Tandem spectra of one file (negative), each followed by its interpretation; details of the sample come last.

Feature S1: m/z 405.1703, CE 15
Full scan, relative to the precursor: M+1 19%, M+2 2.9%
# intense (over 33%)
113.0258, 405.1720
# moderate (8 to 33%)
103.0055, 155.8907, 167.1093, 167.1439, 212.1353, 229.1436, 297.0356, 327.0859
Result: No confident match or formula. It comes off at 304 s.

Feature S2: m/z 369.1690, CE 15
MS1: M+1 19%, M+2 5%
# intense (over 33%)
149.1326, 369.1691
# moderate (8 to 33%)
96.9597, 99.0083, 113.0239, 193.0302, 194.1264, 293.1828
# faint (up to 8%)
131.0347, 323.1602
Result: Formula candidates: C14H29N2O7S- 0.20. It comes off at 427 s.

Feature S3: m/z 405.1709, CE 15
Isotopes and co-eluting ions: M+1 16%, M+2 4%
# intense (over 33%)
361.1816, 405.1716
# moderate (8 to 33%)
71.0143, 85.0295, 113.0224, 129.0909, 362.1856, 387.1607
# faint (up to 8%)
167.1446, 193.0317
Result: Precursor loses H2O to 387.1607, CO2 to 361.1816. It comes off at 288 s.

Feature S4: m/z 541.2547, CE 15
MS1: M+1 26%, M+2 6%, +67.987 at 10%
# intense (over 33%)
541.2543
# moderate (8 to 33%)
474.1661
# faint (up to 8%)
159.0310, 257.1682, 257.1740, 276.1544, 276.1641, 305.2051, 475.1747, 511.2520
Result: Formula candidates: C29H37N2O8- 0.12. It comes off at 357 s.

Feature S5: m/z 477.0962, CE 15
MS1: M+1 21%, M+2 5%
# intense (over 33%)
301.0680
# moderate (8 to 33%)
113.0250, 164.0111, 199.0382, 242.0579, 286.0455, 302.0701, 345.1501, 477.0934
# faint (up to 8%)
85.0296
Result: No annotation. It comes off at 311 s.

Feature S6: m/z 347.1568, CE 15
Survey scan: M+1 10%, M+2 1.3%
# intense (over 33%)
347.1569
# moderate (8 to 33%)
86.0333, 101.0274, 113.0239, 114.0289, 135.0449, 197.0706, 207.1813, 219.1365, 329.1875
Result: Unknown. It comes off at 298 s.

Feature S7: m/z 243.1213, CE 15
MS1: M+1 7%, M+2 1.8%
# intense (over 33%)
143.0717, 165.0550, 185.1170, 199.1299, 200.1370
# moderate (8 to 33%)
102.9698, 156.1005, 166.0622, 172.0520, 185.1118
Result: Composition C12H19O5-; not identified further. A better scan would help confirm this. It comes off at 320 s.

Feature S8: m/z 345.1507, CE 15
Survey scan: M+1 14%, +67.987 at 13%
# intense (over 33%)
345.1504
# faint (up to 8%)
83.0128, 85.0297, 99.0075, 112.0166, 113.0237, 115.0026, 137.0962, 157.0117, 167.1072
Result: Formula candidates: C11H25N2O10- 0.11. It comes off at 252 s.

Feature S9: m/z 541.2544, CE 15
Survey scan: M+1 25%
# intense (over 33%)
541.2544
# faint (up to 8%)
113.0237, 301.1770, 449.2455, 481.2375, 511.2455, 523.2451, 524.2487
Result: Precursor loses H2O to 523.2451, CH2O to 511.2455. Formula candidates: C29H37N2O8- 0.57. The first would be C29H38N2O8 as [M-H]-. It comes off at 364 s.

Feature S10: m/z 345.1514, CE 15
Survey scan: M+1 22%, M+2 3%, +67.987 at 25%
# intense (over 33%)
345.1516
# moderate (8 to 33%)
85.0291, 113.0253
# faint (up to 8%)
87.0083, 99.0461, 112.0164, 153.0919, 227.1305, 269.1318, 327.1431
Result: Precursor loses H2O to 327.1431. It comes off at 310 s.

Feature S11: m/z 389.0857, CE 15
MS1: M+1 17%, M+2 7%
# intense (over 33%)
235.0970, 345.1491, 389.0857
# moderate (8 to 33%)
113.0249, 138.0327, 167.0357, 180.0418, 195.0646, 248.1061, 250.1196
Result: Unknown. It comes off at 297 s.

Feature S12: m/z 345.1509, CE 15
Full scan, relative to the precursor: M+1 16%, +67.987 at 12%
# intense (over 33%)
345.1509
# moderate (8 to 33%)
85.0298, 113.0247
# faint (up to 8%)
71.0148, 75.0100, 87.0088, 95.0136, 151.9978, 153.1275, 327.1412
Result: Precursor loses H2O to 327.1412. Formula candidates: C11H25N2O10- 0.10. It comes off at 283 s.

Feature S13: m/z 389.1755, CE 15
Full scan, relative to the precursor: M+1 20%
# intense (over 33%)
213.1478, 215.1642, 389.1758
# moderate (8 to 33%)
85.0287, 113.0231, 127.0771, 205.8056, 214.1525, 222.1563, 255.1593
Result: Unassigned. It comes off at 378 s.

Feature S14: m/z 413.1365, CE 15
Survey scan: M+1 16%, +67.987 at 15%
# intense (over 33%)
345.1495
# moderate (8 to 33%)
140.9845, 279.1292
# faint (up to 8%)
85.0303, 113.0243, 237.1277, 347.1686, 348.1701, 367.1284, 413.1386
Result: No confident match or formula. It comes off at 285 s.

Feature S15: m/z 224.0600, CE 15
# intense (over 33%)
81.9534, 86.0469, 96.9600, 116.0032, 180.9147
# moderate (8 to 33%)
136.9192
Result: Reads as multiply charged ion. Another ion of the same compound would help confirm this. It comes off at 436 s.

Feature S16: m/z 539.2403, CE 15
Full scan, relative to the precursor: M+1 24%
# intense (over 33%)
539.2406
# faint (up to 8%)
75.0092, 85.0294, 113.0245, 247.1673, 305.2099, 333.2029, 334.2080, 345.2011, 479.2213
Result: Precursor loses C2H4O2 to 479.2213. Formula candidates: C29H35N2O8- 0.13. It comes off at 384 s.

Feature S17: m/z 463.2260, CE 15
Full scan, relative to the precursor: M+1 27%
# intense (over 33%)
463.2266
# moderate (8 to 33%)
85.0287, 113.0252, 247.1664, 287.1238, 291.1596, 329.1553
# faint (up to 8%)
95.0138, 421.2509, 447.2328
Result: Unknown. It comes off at 402 s.

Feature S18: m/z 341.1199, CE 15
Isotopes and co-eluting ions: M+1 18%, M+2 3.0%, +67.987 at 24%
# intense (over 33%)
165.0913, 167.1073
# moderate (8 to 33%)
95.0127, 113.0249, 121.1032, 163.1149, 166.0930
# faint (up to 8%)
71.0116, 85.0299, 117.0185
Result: No annotation. It comes off at 403 s.

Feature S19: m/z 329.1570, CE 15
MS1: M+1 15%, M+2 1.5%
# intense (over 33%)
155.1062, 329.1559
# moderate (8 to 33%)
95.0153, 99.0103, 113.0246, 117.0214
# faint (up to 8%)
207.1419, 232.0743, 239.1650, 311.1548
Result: No confident match or formula. It comes off at 394 s.

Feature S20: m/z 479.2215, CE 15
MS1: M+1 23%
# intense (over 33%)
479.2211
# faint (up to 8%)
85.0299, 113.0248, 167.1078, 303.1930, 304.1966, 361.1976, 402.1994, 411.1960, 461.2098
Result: Precursor loses H2O to 461.2098. Formula candidates: C24H35N2O6S- 0.30. It comes off at 396 s.

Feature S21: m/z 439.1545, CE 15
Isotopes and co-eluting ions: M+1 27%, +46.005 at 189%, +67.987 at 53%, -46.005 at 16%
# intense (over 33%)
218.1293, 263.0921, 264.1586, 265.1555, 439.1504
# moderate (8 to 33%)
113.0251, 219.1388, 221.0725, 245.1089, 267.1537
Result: Formula candidates: C20H27N2O7S- 0.20. It comes off at 330 s.

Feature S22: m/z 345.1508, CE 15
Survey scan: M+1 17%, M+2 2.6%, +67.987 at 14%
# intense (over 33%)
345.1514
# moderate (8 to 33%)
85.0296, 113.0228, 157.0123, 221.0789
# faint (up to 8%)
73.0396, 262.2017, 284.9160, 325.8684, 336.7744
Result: No annotation. It comes off at 316 s.

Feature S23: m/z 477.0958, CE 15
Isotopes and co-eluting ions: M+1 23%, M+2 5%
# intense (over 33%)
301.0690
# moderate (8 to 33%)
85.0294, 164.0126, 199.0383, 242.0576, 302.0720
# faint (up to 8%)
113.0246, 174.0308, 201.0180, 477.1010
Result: No confident match or formula. It comes off at 300 s.

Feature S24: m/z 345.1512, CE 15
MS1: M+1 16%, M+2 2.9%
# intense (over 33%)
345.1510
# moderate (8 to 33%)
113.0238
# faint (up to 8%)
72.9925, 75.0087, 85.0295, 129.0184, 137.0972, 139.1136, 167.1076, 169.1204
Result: Precursor loses C6H8O6 to 169.1204. It comes off at 260 s.

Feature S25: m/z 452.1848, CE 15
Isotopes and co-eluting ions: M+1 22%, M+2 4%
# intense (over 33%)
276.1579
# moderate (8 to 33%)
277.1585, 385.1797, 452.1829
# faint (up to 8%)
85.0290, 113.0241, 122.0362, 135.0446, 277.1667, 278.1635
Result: Formula candidates: C21H30N3O6S- 0.23. It comes off at 359 s.

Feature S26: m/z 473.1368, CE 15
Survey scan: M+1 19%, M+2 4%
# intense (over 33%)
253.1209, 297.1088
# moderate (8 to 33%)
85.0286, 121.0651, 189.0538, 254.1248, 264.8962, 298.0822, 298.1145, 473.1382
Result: No annotation. It comes off at 344 s.

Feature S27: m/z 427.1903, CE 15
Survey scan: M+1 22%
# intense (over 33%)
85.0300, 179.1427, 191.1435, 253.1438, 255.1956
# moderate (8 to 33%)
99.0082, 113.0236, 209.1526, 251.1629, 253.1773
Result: No annotation. It comes off at 415 s.

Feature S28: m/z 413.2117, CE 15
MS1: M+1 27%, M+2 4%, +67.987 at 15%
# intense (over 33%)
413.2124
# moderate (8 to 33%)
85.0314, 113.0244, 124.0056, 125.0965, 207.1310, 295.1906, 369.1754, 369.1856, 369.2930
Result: Unassigned. It comes off at 443 s.

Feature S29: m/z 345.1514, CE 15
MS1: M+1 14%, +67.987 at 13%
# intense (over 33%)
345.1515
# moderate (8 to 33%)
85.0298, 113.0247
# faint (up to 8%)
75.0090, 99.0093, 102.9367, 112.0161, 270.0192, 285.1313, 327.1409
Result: Precursor loses H2O to 327.1409, C2H4O2 to 285.1313. It comes off at 291 s.

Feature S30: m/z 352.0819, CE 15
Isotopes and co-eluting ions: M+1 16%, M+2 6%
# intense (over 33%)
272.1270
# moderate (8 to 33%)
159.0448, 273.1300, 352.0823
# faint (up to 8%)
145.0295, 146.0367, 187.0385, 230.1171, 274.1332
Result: Precursor loses SO3 to 272.1270. Formula candidates: C11H18N3O8S- 0.22. It comes off at 399 s.

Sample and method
MS platform: Waters SYNAPT G2-S
